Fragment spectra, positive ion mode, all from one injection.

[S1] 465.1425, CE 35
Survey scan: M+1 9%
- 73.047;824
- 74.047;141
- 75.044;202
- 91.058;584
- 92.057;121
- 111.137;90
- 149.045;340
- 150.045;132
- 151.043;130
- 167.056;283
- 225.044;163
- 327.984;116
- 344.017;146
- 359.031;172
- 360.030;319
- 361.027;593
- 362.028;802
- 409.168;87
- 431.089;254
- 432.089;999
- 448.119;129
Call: Reads as metal adduct ion. Estimated probability 0.81. tR 17.2 min.

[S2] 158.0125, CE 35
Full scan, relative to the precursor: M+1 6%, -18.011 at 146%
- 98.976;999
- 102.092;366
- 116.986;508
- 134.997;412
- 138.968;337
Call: Reads as inorganic or metal-containing ion. Estimated probability 0.65. tR 17.2 min.

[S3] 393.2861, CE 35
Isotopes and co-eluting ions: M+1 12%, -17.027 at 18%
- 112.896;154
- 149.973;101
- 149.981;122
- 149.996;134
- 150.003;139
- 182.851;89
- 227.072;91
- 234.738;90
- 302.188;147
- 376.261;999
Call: Tentatively CC(C)(C)C(=O)Nc1cc(NC(=O)C(C)(C)C)cc(NC(=O)C(C)(C)C)c1 (C21H33N3O3, [M+NH4]+). Class: Benzene and substituted derivatives. A better scan would help confirm this. Estimated probability 0.56. tR 17.2 min.
Chance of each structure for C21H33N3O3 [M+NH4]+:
CC(C)(C)C(=O)Nc1cc(NC(=O)C(C)(C)C)cc(NC(=O)C(C)(C)C)c1 0.56
other 0.44

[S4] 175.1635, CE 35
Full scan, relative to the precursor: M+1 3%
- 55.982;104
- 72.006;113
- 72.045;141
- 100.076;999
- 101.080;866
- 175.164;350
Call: Tentatively N-[3-(3-aminopropylamino)propyl]acetamide, CC(=O)NCCCNCCCN (C8H19N3O, [M+H]+). Class: Carboxylic acids and derivatives. The selected precursor is its M+1 isotope peak. Estimated probability 0.59. tR 17.2 min.

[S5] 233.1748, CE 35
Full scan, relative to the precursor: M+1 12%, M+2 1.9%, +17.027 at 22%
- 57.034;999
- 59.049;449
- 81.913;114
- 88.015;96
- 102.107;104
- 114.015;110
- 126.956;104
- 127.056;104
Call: Fragments: 59.049 C3H7O+, 57.034 C3H5O+. Tentative composition C12H25O4+. Estimated probability 0.87. tR 17.2 min.

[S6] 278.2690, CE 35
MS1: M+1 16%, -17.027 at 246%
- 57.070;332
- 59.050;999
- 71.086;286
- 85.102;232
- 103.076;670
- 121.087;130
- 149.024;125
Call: Peaks explained: 121.087 C5H13O3+, 103.076 C5H11O2+, 85.102 C6H13+, 71.086 C5H11+, 59.050 C3H7O+, 57.070 C4H9+. Tentatively 1-[2-(2-methoxyethoxy)ethoxy]decane, CCCCCCCCCCOCCOCCOC or a related isomer (C15H32O3, [M+NH4]+). Class: Organooxygen compounds. Estimated probability 0.52. tR 17.2 min.
Chance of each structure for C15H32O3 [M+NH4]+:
1-[2-(2-methoxyethoxy)ethoxy]decane, CCCCCCCCCCOCCOCCOC 0.52
2-(1-decoxypropan-2-yloxy)ethanol, CCCCCCCCCCOCC(C)OCCO 0.04
other 0.44

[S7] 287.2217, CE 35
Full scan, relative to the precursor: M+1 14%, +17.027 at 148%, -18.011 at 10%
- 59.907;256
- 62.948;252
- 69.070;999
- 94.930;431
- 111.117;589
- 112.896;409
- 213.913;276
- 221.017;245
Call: Peaks explained: 111.117 C8H15+, 69.070 C5H9+. Likely 2,2,4-Trimethyl-1,3-pentadienol diisobutyrate, CC(C)C(=O)OCC(C)(C)C(OC(=O)C(C)C)C(C)C (C16H30O4, [M+H]+). Some main peaks are unassigned, so the spectrum may be mixed. tR 17.2 min.

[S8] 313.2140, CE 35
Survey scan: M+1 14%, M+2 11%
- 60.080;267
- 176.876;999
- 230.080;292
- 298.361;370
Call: Ion formula C16H34KO3+; adduct and structure open. This ion alone may not settle the call. Some main peaks are unassigned, so the spectrum may be mixed. tR 17.2 min.

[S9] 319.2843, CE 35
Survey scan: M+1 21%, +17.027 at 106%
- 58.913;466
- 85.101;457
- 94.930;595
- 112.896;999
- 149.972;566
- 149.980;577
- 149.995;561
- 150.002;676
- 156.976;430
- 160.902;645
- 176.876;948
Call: Tentative composition C18H39O4+. This ion alone may not settle the call. Some main peaks are unassigned, so the spectrum may be mixed. tR 17.2 min.

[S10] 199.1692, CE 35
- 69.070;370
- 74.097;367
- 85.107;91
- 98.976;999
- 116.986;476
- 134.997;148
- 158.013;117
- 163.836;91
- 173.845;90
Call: Tentative composition C12H23O2+. Some main peaks are unassigned, so the spectrum may be mixed. The spectrum may be mixed. tR 17.2 min.

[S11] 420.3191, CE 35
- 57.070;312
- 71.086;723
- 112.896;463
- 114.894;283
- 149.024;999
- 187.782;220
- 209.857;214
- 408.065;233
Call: Tentatively Diisononyl phthalate, CC(C)CCCCCCOC(=O)c1ccccc1C(=O)OCCCCCCC(C)C or a related isomer (C26H42O4, [M+H]+). The selected precursor is its M+1 isotope peak. Estimated probability 0.54. tR 17.2 min.

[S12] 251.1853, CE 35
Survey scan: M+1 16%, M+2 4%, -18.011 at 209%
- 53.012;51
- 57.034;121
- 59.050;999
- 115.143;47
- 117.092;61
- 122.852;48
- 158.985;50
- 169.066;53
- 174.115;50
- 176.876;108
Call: Likely formula C12H26O5 ([M+H]+, ion C12H27O5+). Class: Organooxygen compounds. A better scan would help confirm this. Estimated probability 0.93. tR 17.2 min.
Chance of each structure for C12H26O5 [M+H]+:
Tetrapropylene glycol, CC(O)COC(C)COC(C)COC(C)CO 0.48
CC(O)COCC(C)OC(C)COCC(C)O 0.06
1-[2-[2-(2-hydroxypropoxy)propoxy]propoxy]propan-2-ol, CC(O)COCC(C)OCC(C)OCC(C)O 0.05
3-[3-[3-(3-hydroxypropoxy)propoxy]propoxy]propan-1-ol, OCCCOCCCOCCCOCCCO 0.03
other 0.38

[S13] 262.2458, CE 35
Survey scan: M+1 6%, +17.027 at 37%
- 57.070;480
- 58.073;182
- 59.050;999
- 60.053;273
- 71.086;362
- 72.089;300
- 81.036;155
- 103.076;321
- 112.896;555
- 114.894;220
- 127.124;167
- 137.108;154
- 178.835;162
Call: Ion formula C15H33O3+; adduct and structure open. The selected precursor is its M+1 isotope peak. tR 17.2 min.

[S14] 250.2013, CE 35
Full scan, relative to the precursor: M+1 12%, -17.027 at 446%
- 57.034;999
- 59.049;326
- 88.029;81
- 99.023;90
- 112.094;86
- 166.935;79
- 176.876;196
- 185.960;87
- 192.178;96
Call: Likely formula C12H24O4 ([M+NH4]+, ion C12H28NO4+). A better scan would help confirm this. Estimated probability 0.89. tR 17.2 min.

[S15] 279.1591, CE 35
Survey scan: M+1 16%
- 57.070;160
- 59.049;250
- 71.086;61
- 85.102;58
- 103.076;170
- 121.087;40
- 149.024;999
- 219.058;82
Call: Likely formula C16H22O4 ([M+H]+, ion C16H23O4+). Class: Benzene and substituted derivatives. Estimated probability 1.00. tR 17.2 min.
Chance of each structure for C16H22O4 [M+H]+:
Dibutyl phthalate, CCCCOC(=O)c1ccccc1C(=O)OCCCC 0.30
Diisobutyl phthalate, CC(C)COC(=O)c1ccccc1C(=O)OCC(C)C 0.07
MEHP, CCCCC(CC)COC(=O)c1ccccc1C(=O)O 0.07
Octyl hydrogen phthalate, CCCCCCCCOC(=O)c1ccccc1C(=O)O 0.04
other 0.52

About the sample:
Source: Vibrio cholerae
Instrument: Thermo Fusion Orbitrap
Run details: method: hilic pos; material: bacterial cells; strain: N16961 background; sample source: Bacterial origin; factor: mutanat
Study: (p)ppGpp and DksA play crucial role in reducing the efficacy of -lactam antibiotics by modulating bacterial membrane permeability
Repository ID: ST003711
